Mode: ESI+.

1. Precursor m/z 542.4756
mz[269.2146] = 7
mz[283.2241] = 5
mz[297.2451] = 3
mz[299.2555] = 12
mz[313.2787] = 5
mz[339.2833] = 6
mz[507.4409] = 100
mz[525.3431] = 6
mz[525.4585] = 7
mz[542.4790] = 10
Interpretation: Precursor loses H2O + NH3 to 507.4409. Formula candidates: C32H64NO5+ (45% of fragment height). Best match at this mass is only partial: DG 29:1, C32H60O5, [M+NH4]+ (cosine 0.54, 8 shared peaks). tR 6.5 min.

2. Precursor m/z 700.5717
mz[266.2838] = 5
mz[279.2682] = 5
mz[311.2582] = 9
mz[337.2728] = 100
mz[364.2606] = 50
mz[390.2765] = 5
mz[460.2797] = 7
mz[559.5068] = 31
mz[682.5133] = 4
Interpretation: Formula candidates: C40H78NO8+ (81% of fragment height). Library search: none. tR 6.5 min.

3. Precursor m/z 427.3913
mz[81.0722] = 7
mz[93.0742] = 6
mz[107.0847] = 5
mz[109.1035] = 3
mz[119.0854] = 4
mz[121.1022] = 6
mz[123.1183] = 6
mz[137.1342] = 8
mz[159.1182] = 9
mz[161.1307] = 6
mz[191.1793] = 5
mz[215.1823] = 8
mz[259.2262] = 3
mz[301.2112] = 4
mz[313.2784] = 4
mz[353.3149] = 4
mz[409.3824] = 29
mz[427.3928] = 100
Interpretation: Ion formula C30H51O+; adduct and structure open. tR 6.6 min.

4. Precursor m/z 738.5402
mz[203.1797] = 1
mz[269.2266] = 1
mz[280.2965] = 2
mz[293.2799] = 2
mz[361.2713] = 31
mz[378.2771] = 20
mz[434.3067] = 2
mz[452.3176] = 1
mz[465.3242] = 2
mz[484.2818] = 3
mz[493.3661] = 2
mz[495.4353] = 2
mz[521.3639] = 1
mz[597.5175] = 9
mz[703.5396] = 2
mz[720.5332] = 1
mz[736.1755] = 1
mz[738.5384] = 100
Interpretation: Ion formula C42H77NO7P+; adduct and structure open. tR 6.8 min.

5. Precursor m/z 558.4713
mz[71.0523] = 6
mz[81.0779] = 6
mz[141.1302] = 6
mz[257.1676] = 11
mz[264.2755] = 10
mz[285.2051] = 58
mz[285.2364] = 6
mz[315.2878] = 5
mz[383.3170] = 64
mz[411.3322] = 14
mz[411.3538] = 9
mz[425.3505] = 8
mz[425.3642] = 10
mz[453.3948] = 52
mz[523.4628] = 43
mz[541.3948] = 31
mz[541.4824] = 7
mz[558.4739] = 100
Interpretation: Best ion formula, uncertain: C32H64NO6+. (p = 0.53). tR 7.0 min.
Peak assignments: 558.4739 precursor | 453.3948 C28H53O4+ | 425.3642 C26H49O4+ | 383.3170 C23H43O4+ | 315.2878 C19H39O3+ | 285.2051 C16H29O4+

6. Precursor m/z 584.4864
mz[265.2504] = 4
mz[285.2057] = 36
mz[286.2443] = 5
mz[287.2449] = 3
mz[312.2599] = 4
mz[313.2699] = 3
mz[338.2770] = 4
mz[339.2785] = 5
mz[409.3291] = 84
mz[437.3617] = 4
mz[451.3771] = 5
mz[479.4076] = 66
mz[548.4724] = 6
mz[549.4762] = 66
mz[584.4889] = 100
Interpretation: Best ion formula, uncertain: C34H66NO6+. (p = 0.77). tR 7.0 min.
Peak assignments: 584.4889 precursor | 549.4762 C34H63NO4+• | 479.4076 C30H55O4+ | 451.3771 C28H51O4+ | 437.3617 C27H49O4+ | 409.3291 C25H45O4+ | 285.2057 C16H29O4+

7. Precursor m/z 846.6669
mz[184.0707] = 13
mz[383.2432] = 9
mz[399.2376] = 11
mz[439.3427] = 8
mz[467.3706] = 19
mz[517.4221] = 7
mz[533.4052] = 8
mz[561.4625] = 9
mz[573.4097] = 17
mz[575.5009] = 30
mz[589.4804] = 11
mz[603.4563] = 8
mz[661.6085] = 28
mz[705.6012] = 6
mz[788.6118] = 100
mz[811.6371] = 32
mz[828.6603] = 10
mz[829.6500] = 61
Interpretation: Precursor loses NH3 to 829.6500, H2O + NH3 to 811.6371. No confident formula. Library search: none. tR 7.2 min.

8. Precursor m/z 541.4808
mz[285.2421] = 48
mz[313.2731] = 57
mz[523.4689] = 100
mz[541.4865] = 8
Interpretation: Ion formula C33H65O5+; adduct and structure open. This ion alone may not settle the call. (p = 0.96). tR 7.2 min.
Peak assignments: 541.4865 precursor | 313.2731 C19H37O3+ | 285.2421 C17H33O3+

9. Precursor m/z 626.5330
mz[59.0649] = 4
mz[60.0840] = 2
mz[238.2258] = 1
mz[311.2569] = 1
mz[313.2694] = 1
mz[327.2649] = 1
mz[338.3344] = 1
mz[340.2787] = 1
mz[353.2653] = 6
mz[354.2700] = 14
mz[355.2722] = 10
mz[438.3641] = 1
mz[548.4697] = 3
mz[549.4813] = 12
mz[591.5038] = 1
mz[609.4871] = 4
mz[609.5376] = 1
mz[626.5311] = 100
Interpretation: Best ion formula, uncertain: C37H72NO6+. This ion alone may not settle the call. tR 7.3 min.

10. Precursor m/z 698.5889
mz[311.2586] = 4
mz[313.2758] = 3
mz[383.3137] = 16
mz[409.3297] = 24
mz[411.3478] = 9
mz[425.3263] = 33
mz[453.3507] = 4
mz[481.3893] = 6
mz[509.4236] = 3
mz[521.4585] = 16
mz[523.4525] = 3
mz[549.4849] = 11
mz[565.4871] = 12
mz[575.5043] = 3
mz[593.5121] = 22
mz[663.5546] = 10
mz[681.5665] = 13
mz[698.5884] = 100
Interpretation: Precursor loses NH3 to 681.5665, H2O + NH3 to 663.5546. No confident formula. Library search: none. tR 7.3 min.

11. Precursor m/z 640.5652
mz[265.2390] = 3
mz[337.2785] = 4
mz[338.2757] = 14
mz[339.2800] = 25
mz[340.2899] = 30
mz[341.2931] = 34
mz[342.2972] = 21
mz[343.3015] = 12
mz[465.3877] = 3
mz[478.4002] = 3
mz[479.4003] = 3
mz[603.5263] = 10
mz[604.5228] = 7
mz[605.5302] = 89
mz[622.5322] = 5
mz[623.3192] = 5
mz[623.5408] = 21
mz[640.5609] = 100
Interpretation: Precursor loses NH3 to 623.5408, H2O + NH3 to 605.5302. No confident formula. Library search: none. tR 7.6 min.

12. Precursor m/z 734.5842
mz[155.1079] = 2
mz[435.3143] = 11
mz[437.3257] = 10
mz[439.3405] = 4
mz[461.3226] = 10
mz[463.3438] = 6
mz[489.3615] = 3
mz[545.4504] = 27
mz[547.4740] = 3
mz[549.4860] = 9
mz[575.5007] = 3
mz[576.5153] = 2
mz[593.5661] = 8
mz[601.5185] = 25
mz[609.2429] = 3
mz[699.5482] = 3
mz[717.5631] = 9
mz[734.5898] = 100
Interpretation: Precursor loses NH3 to 717.5631. By mass alone: 155.1079 C9H15O2+. No confident formula. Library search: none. tR 7.6 min.

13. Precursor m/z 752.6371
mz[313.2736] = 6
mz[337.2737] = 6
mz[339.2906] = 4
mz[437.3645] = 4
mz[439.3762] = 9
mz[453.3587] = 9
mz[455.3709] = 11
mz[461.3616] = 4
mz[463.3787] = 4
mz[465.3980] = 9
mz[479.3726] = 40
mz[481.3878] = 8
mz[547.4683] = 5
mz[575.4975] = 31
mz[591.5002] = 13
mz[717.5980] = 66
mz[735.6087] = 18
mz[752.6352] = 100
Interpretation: Ion formula C45H86NO7+; adduct and structure open. tR 7.6 min.

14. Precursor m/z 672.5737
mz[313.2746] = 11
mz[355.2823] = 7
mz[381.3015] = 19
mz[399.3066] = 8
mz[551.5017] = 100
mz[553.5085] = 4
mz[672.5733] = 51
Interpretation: Best ion formula, uncertain: C39H78NO7+. tR 7.7 min.
Peak assignments: 672.5733 precursor | 551.5017 C35H67O4+ | 355.2823 C21H39O4+ | 313.2746 C19H37O3+

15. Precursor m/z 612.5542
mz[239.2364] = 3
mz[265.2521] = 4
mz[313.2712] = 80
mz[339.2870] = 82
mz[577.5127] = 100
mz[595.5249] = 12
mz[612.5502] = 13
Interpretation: Best ion formula, uncertain: C37H74NO5+. This ion alone may not settle the call. tR 7.8 min.

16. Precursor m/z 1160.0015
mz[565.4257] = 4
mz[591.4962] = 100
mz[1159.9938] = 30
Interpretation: Best ion formula, uncertain: C70H136NaO10+. This ion alone may not settle the call. tR 7.8 min.

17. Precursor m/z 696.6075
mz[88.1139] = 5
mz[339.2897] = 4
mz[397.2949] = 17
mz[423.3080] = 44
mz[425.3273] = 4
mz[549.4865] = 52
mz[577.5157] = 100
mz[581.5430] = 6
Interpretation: Ion C42H82NO6+, likely [M+NH4]+ of C42H78O6; structure open. (p = 0.71). tR 7.8 min.
Peak assignments: 577.5157 C37H69O4+ | 549.4865 C35H65O4+ | 397.2949 C23H41O5+

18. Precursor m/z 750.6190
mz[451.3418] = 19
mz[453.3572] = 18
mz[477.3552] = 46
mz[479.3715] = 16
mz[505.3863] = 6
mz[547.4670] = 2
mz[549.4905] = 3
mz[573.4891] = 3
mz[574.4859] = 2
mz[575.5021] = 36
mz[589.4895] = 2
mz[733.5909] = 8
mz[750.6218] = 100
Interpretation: Best ion formula, uncertain: C45H84NO7+. tR 7.8 min.
Peak assignments: 750.6218 precursor | 575.5021 C37H67O4+ | 573.4891 C37H65O4+ | 549.4905 C35H65O4+ | 505.3863 C31H53O5+ | 479.3715 C29H51O5+ | 477.3552 C29H49O5+ | 453.3572 C27H49O5+ | 451.3418 C27H47O5+

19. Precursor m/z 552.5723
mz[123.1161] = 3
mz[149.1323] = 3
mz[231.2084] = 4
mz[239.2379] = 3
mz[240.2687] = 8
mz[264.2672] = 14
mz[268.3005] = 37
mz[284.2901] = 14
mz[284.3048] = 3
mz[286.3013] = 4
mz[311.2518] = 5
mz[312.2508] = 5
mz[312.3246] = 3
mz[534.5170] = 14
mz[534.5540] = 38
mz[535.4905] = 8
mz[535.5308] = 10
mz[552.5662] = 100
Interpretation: By mass alone: 149.1323 C11H17+. No confident formula. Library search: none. tR 7.9 min.

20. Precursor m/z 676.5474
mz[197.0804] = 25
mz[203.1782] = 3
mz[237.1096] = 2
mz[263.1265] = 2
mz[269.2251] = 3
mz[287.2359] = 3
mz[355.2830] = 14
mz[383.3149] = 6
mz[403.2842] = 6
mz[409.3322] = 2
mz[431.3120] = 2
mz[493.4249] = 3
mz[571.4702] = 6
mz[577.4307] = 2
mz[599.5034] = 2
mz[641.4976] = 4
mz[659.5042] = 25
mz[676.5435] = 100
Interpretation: No confident formula. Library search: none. tR 7.9 min.

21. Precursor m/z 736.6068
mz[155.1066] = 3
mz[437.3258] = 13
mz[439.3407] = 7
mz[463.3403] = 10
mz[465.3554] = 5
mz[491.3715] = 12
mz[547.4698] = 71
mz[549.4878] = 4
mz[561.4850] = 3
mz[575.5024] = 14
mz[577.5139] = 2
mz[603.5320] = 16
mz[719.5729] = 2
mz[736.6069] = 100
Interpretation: Formula candidates: C44H82NO7+ (87% of fragment height). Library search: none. tR 7.9 min.

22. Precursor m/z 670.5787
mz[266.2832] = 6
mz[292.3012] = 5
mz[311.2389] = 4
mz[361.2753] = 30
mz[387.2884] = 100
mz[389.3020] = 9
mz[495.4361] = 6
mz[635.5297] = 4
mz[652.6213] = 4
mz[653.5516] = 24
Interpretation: Ion C43H76NO4+, likely [M+NH4]+ of C43H72O4; structure open. (p = 0.91). tR 8.0 min.
Peak assignments: 653.5516 C43H73O4+ (loss of NH3) | 387.2884 C25H39O3+ | 361.2753 C23H37O3+ | 311.2389 C22H31O+ | 292.3012 C20H38N+ | 266.2832 C18H36N+

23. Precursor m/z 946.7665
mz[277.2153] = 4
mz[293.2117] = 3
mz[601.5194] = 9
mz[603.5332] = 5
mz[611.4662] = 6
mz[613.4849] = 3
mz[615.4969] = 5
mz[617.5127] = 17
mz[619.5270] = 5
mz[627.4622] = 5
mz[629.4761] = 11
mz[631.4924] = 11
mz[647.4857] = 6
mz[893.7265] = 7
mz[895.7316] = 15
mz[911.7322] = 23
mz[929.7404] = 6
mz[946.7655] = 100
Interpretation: Best ion formula, uncertain: C57H104NO9+. (p = 0.70). tR 8.0 min.
Peak assignments: 946.7655 precursor | 929.7404 C57H101O9+ (loss of NH3) | 911.7322 C57H99O8+ (loss of H2O + NH3) | 895.7316 C56H97NO7+• | 893.7265 C57H97O7+ (loss of 2 H2O + NH3) | 647.4857 C39H67O7+ | 631.4924 C39H67O6+ | 629.4761 C39H65O6+ | 619.5270 C39H71O5+ | 617.5127 C39H69O5+ | 615.4969 C39H67O5+ | 613.4849 C39H65O5+ | 603.5332 C39H71O4+ | 601.5194 C39H69O4+ | 293.2117 C18H29O3+ | 277.2153 C18H29O2+

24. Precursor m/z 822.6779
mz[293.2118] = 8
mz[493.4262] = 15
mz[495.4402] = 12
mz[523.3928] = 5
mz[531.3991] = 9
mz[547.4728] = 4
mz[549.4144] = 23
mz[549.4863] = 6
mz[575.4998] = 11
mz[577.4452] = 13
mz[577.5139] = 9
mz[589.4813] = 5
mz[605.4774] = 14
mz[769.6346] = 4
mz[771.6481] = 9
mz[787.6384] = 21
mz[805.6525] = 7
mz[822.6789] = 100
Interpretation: Best ion formula, uncertain: C49H92NO8+. tR 8.0 min.
Peak assignments: 822.6789 precursor | 805.6525 C49H89O8+ (loss of NH3) | 769.6346 C49H85O6+ (loss of 2 H2O + NH3) | 605.4774 C37H65O6+ | 589.4813 C37H65O5+ | 577.4452 C35H61O6+ | 549.4863 C35H65O4+ | 549.4144 C33H57O6+ | 547.4728 C35H63O4+ | 495.4402 C31H59O4+ | 493.4262 C31H57O4+ | 293.2118 C18H29O3+

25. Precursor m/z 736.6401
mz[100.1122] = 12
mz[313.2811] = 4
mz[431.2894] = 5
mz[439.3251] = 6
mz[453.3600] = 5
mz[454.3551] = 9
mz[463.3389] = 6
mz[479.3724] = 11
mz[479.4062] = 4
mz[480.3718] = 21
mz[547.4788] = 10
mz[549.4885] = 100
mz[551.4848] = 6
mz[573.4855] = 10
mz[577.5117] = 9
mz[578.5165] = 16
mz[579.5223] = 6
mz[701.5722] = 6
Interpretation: Best ion formula, uncertain: C45H86NO6+. (p = 0.80). tR 8.2 min.
Peak assignments: 578.5165 C36H68NO4+ | 549.4885 C35H65O4+ | 480.3718 C28H50NO5+ | 479.3724 C29H51O5+ | 454.3551 C26H48NO5+ | 453.3600 C27H49O5+

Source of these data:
Sample origin: Homo sapiens
Method: positive ion mode
Treatment: vehicle control (untreated)
Material: white adipose tissue
Dataset: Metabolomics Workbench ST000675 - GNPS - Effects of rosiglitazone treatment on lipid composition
